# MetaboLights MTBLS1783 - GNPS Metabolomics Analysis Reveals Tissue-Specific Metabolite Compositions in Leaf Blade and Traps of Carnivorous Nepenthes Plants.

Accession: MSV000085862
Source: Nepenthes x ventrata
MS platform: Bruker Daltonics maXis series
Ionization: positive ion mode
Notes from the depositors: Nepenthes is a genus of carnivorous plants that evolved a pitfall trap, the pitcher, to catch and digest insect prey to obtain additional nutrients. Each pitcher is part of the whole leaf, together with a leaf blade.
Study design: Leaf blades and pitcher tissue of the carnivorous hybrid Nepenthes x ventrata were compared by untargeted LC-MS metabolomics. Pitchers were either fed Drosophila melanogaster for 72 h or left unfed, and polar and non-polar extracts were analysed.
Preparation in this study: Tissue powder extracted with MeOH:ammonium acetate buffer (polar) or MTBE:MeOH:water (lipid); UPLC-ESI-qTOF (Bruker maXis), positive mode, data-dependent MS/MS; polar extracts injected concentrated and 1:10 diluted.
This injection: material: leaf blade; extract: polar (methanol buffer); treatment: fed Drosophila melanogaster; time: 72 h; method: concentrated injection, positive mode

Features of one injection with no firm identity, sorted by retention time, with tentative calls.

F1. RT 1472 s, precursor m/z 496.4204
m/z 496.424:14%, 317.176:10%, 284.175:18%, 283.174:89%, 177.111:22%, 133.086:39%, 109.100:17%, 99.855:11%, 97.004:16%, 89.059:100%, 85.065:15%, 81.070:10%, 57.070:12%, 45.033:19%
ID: Best ion formula, uncertain: C26H58NO7+. (p = 0.67).
Possible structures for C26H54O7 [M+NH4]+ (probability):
- 3,6,9,12,15,18-Hexaoxadotriacontan-1-ol, CCCCCCCCCCCCCCOCCOCCOCCOCCOCCOCCO (0.17)
- CCCCCCCCCCCCC(C)OCCOCCOCCOCCOCCOCCO (in silico) (0.07)
- something else (0.76)
Peak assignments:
- 45.033 = C2H5O+
- 57.070 = C4H9+
- 81.070 = C6H9+
- 85.065 = C5H9O+
- 109.100 = C8H13+
- 283.174 = C12H27O7+
- 496.424 = precursor

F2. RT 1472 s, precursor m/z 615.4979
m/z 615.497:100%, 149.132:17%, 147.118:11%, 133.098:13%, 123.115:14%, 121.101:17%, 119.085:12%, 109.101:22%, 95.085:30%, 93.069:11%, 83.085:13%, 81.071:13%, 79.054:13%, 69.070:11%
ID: C39H67O5+; most likely C39H66O5 as [M+H]+. No structure assigned. This scan alone may not settle the call. (p = 0.90).
Peak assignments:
- 69.070 = C5H9+
- 79.054 = C6H7+
- 83.085 = C6H11+
- 93.069 = C7H9+
- 95.085 = C7H11+
- 109.101 = C8H13+
- 119.085 = C9H11+
- 121.101 = C9H13+
- 149.132 = C11H17+
- 615.497 = precursor

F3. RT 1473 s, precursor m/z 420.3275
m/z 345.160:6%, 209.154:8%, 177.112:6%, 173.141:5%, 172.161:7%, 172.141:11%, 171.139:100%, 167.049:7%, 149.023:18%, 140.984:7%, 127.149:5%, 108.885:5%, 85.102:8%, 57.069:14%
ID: Ion formula C22H46NO6+; adduct and structure open. This scan alone may not settle the call.

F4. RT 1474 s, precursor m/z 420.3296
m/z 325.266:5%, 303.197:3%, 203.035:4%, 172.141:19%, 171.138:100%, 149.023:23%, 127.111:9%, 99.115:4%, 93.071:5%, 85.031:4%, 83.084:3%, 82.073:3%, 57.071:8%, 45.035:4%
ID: Tentatively Span 40, CCCCCCCCCCCCCCCC(=O)OCC(O)C1OCC(O)C1O or a related isomer (C22H42O6, [M+NH4]+). This scan alone may not settle the call. (p = 0.54).
Possible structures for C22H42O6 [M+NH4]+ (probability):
- Span 40, CCCCCCCCCCCCCCCC(=O)OCC(O)C1OCC(O)C1O (0.54)
- Triethylene glycol bis(2-ethylhexanoate), CCCCC(CC)C(=O)OCCOCCOCCOC(=O)C(CC)CCCC (0.06)
- something else (0.40)
Peak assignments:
- 57.071 = C4H9+
- 127.111 = C8H15O+
- 171.138 = C10H19O2+

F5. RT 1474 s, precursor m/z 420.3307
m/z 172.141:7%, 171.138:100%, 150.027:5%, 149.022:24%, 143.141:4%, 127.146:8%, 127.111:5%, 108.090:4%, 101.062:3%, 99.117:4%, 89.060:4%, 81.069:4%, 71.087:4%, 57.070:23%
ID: Tentatively Span 40, CCCCCCCCCCCCCCCC(=O)OCC(O)C1OCC(O)C1O or a related isomer (C22H42O6, [M+NH4]+). (p = 0.69).
Possible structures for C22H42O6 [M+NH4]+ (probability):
- Span 40, CCCCCCCCCCCCCCCC(=O)OCC(O)C1OCC(O)C1O (0.34)
- Triethylene glycol bis(2-ethylhexanoate), CCCCC(CC)C(=O)OCCOCCOCCOC(=O)C(CC)CCCC (0.05)
- something else (0.61)
Peak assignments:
- 57.070 = C4H9+
- 81.069 = C6H9+
- 99.117 = C7H15+
- 127.111 = C8H15O+
- 171.138 = C10H19O2+

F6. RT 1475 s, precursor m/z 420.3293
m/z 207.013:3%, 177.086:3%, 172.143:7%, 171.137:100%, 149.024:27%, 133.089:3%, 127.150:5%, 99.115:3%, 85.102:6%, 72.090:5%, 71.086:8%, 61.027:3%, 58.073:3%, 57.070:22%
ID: C22H46NO6+; most likely C22H42O6 as [M+NH4]+. No structure assigned. (p = 0.85).
Possible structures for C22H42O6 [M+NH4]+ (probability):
- Triethylene glycol bis(2-ethylhexanoate), CCCCC(CC)C(=O)OCCOCCOCCOC(=O)C(CC)CCCC (0.41)
- something else (0.59)
Peak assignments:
- 57.070 = C4H9+
- 71.086 = C5H11+
- 85.102 = C6H13+
- 171.137 = C10H19O2+

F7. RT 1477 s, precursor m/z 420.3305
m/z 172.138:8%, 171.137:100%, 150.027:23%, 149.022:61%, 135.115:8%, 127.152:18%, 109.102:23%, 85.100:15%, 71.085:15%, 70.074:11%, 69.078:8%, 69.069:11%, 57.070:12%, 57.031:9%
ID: Best ion formula, uncertain: C22H46NO6+. (p = 0.69).
Possible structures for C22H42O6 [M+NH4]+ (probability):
- Span 40, CCCCCCCCCCCCCCCC(=O)OCC(O)C1OCC(O)C1O (0.25)
- Triethylene glycol bis(2-ethylhexanoate), CCCCC(CC)C(=O)OCCOCCOCCOC(=O)C(CC)CCCC (0.09)
- something else (0.66)
Peak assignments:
- 57.070 = C4H9+
- 71.085 = C5H11+
- 85.100 = C6H13+
- 109.102 = C8H13+
- 171.137 = C10H19O2+

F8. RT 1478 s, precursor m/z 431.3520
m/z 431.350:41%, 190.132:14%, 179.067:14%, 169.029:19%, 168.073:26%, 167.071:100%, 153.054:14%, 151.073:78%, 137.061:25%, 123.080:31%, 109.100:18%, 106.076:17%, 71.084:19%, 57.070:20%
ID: Ion formula C28H47O3+; adduct and structure open. This scan alone may not settle the call. Much of the strong signal is not assigned to this ion.

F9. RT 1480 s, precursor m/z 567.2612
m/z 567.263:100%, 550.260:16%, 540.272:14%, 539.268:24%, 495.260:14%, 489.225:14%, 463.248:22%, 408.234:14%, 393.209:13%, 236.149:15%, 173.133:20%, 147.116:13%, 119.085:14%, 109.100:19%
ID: Best ion formula, uncertain: C29H43O9S+. This scan alone may not settle the call. (p = 0.79).
Peak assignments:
- 109.100 = C8H13+
- 119.085 = C9H11+
- 147.116 = C11H15+
- 539.268 = C28H43O8S+ loss of CO
- 550.260 = C29H42O8S+•
- 567.263 = precursor

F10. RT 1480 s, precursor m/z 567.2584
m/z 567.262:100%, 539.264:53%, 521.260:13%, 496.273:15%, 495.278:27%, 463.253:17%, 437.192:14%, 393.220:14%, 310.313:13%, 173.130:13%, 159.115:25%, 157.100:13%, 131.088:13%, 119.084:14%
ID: Best ion formula, uncertain: C29H43O9S+. This scan alone may not settle the call.

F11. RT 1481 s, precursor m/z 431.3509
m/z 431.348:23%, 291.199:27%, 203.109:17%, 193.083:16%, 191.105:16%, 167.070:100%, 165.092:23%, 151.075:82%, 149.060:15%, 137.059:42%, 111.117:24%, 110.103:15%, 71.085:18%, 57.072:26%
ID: Best ion formula, uncertain: C28H47O3+. (p = 0.60).
Peak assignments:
- 71.085 = C5H11+
- 111.117 = C8H15+
- 137.059 = C8H9O2+
- 149.060 = C9H9O2+
- 151.075 = C9H11O2+
- 167.070 = C9H11O3+
- 431.348 = precursor

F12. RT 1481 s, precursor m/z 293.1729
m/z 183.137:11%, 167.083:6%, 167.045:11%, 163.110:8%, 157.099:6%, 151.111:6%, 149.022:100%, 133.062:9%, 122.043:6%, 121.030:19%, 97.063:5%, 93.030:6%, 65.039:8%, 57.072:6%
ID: C17H25O4+; most likely C17H24O4 as [M+H]+. No structure assigned. This scan alone may not settle the call. (p = 0.74).
Possible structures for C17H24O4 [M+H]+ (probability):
- monoisononyl phthalate, CC(C)CCCCCCOC(=O)c1ccccc1C(=O)O (0.09)
- 2-nonoxycarbonylbenzoic acid, CCCCCCCCCOC(=O)c1ccccc1C(=O)O (0.07)
- 1-O-butyl 2-O-pentyl benzene-1,2-dicarboxylate, CCCCCOC(=O)c1ccccc1C(=O)OCCCC (0.04)
- 2-(2-methyloctoxycarbonyl)benzoic acid, CCCCCCC(C)COC(=O)c1ccccc1C(=O)O (0.03)
- something else (0.77)
Peak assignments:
- 65.039 = C5H5+
- 149.022 = C8H5O3+
- 151.111 = C10H15O+
- 183.137 = C11H19O2+

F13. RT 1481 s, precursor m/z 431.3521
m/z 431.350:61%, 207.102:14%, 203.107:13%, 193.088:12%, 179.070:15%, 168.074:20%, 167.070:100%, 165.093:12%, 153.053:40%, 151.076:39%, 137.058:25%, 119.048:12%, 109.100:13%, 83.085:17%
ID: Best ion formula, uncertain: C28H47O3+. This scan alone may not settle the call. (p = 0.83).
Peak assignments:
- 83.085 = C6H11+
- 109.100 = C8H13+
- 119.048 = C8H7O+
- 167.070 = C9H11O3+
- 179.070 = C10H11O3+
- 203.107 = C13H15O2+
- 207.102 = C12H15O3+
- 431.350 = precursor

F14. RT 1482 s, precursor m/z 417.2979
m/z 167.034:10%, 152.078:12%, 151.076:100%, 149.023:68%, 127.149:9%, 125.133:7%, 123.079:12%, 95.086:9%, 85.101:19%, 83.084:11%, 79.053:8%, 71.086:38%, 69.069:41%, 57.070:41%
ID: Best ion formula, uncertain: C26H41O4+. (p = 0.80).
Peak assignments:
- 57.070 = C4H9+
- 69.069 = C5H9+
- 71.086 = C5H11+
- 85.101 = C6H13+
- 95.086 = C7H11+
- 125.133 = C9H17+
- 127.149 = C9H19+
- 149.023 = C8H5O3+
- 151.076 = C9H11O2+
- 167.034 = C8H7O4+

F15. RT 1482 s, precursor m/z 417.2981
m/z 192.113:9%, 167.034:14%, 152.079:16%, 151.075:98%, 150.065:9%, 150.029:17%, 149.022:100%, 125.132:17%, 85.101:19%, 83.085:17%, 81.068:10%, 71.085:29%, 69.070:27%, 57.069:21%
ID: Best ion formula, uncertain: C26H41O4+. (p = 0.89).
Peak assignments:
- 57.069 = C4H9+
- 69.070 = C5H9+
- 71.085 = C5H11+
- 83.085 = C6H11+
- 85.101 = C6H13+
- 125.132 = C9H17+
- 149.022 = C8H5O3+
- 151.075 = C9H11O2+
- 167.034 = C8H7O4+

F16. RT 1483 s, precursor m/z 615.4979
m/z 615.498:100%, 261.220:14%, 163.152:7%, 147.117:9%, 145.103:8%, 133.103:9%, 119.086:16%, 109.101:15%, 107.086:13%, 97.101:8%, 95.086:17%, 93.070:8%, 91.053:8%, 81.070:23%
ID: C39H67O5+; most likely C39H66O5 as [M+H]+. No structure assigned. (p = 0.93).
Peak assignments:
- 81.070 = C6H9+
- 93.070 = C7H9+
- 95.086 = C7H11+
- 97.101 = C7H13+
- 107.086 = C8H11+
- 109.101 = C8H13+
- 119.086 = C9H11+
- 147.117 = C11H15+
- 261.220 = C18H29O+
- 615.498 = precursor

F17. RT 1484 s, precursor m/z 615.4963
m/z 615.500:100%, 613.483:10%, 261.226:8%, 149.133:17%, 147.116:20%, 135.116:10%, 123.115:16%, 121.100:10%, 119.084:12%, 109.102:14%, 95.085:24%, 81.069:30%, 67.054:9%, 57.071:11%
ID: C39H67O5+; most likely C39H66O5 as [M+H]+. No structure assigned. This scan alone may not settle the call. (p = 0.75).
Peak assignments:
- 57.071 = C4H9+
- 67.054 = C5H7+
- 81.069 = C6H9+
- 95.085 = C7H11+
- 109.102 = C8H13+
- 121.100 = C9H13+
- 135.116 = C10H15+
- 147.116 = C11H15+
- 149.133 = C11H17+
- 615.500 = precursor

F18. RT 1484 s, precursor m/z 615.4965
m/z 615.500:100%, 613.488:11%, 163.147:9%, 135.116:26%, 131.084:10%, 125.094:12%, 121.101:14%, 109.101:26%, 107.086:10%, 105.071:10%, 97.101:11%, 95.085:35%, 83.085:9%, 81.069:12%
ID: C39H67O5+; most likely C39H66O5 as [M+H]+. No structure assigned. (p = 0.82).
Peak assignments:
- 81.069 = C6H9+
- 83.085 = C6H11+
- 95.085 = C7H11+
- 97.101 = C7H13+
- 109.101 = C8H13+
- 121.101 = C9H13+
- 131.084 = C10H11+
- 135.116 = C10H15+
- 163.147 = C12H19+
- 615.500 = precursor

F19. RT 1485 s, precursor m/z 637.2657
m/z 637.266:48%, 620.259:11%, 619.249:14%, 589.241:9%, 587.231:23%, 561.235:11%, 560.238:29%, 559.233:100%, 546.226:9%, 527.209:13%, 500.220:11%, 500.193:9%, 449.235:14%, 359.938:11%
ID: Best ion formula, uncertain: C36H37N4O7+. This scan alone may not settle the call. (p = 0.81).
Peak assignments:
- 449.235 = C29H29N4O+
- 500.220 = C34H30NO3+
- 527.209 = C33H27N4O3+
- 546.226 = C35H32NO5+ loss of CH5N3O2
- 559.233 = C34H31N4O4+ loss of C2H6O3
- 587.231 = C35H31N4O5+ loss of CH6O2
- 589.241 = C35H33N4O5+ loss of CH4O2
- 620.259 = C36H36N4O6+•
- 637.266 = precursor

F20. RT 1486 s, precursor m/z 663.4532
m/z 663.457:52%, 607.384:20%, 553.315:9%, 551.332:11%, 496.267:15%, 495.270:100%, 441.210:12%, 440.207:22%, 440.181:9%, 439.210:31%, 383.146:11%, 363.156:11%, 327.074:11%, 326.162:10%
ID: Ion formula C42H64O4P+; adduct and structure open. This scan alone may not settle the call.

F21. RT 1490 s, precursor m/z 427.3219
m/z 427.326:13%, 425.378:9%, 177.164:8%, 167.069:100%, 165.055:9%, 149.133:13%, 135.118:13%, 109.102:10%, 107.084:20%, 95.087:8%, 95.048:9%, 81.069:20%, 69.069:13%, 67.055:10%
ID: Low-mass fragments fit 149.133 C11H17+, 135.118 C10H15+, 81.069 C6H9+, 69.069 C5H9+, 67.055 C5H7+.

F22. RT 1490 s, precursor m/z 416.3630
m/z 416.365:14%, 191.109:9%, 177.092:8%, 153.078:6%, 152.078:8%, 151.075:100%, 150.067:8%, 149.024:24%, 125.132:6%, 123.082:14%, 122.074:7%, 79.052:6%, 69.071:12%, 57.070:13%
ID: Low-mass fragments fit 125.132 C9H17+, 57.070 C4H9+.

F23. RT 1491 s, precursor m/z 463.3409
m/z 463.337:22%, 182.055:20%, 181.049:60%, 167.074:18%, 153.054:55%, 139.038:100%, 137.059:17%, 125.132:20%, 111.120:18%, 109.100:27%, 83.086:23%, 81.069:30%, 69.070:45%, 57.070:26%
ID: Ion formula C28H47O5+; adduct and structure open. (p = 0.98).
Peak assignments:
- 57.070 = C4H9+
- 69.070 = C5H9+
- 81.069 = C6H9+
- 83.086 = C6H11+
- 109.100 = C8H13+
- 125.132 = C9H17+
- 137.059 = C8H9O2+
- 153.054 = C8H9O3+
- 181.049 = C9H9O4+
- 463.337 = precursor

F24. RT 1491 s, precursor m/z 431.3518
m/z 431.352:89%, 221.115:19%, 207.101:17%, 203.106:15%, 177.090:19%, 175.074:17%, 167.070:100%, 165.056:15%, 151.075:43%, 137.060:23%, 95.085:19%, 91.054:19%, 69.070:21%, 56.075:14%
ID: Ion formula C28H47O3+; adduct and structure open. This scan alone may not settle the call. (p = 0.93).
Peak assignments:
- 69.070 = C5H9+
- 91.054 = C7H7+
- 95.085 = C7H11+
- 137.060 = C8H9O2+
- 151.075 = C9H11O2+
- 167.070 = C9H11O3+
- 175.074 = C11H11O2+
- 177.090 = C11H13O2+
- 203.106 = C13H15O2+
- 207.101 = C12H15O3+
- 221.115 = C13H17O3+
- 431.352 = precursor

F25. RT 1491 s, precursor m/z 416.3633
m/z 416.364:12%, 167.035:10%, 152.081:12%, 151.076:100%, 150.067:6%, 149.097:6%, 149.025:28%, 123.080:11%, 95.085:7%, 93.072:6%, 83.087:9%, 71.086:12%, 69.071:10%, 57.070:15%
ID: Low-mass fragments fit 95.085 C7H11+, 71.086 C5H11+, 69.071 C5H9+, 57.070 C4H9+.

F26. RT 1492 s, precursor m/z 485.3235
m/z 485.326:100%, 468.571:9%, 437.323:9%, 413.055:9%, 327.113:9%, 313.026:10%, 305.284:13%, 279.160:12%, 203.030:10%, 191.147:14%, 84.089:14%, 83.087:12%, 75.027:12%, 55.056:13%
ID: Best ion formula, uncertain: C28H46NaO5+. This ion alone may not settle the call.

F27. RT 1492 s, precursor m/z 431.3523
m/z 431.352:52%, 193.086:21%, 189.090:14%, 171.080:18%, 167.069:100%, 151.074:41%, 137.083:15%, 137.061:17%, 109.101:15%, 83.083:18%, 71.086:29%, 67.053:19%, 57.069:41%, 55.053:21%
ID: Best ion formula, uncertain: C28H47O3+. This scan alone may not settle the call. (p = 0.85).
Peak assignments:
- 55.053 = C4H7+
- 57.069 = C4H9+
- 71.086 = C5H11+
- 109.101 = C8H13+
- 151.074 = C9H11O2+
- 167.069 = C9H11O3+
- 171.080 = C12H11O+
- 189.090 = C12H13O2+
- 193.086 = C11H13O3+
- 431.352 = precursor

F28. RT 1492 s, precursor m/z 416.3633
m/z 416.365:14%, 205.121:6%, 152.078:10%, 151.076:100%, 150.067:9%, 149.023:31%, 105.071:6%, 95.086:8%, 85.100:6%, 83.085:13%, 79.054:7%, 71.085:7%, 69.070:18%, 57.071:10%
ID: Low-mass fragments fit 151.076 C9H11O2+, 83.085 C6H11+, 79.054 C6H7+, 71.085 C5H11+, 69.070 C5H9+.

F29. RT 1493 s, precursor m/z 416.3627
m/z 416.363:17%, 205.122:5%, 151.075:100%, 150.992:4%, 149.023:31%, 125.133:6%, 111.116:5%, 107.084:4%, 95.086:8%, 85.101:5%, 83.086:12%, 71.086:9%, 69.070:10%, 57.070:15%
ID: Low-mass fragments fit 125.133 C9H17+, 111.116 C8H15+, 95.086 C7H11+, 85.101 C6H13+, 83.086 C6H11+, 71.086 C5H11+, 69.070 C5H9+, 57.070 C4H9+.
